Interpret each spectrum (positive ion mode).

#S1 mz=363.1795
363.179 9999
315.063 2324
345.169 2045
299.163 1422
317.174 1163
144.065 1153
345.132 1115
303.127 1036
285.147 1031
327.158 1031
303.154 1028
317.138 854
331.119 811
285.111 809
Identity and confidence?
C20H27O6+; most likely C20H26O6 as [M+H]+. No structure assigned. Confidence 0.78. Retention 340 s.
Peak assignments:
  363.179 precursor
  345.169 C20H25O5+ (loss of H2O)
  327.158 C20H23O4+ (loss of 2 H2O)
  317.174 C19H25O4+ (loss of CH2O2)
  299.163 C19H23O3+ (loss of CH2O2 + H2O)
  285.147 C18H21O3+ (loss of C2H6O3)
  285.111 C17H17O4+ (loss of C3H10O2)

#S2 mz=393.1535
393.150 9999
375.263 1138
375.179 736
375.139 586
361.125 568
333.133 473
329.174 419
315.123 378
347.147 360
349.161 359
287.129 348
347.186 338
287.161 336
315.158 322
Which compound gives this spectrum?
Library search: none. Formula: undetermined. Neutral losses: CH4O to 361.125, CH2O2 to 347.147. Retention 340 s.

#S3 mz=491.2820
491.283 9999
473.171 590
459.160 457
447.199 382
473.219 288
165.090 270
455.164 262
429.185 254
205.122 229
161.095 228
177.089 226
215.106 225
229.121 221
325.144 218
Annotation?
Composition C22H44NaO10+; not identified further. This ion alone may not settle the call. Retention 339 s.

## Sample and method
Source given for the study: environmental samples
Acquired on: LTQ Orbitrap Elite
Sample metadata: latitude and longitude as deposited: 32.87 N, 117.26 W; material: seawater or river water; method: LC-MS/MS positive mode, LTQ Orbitrap Elite; setting: pier ocean water; extract: PPL solid-phase extraction
Data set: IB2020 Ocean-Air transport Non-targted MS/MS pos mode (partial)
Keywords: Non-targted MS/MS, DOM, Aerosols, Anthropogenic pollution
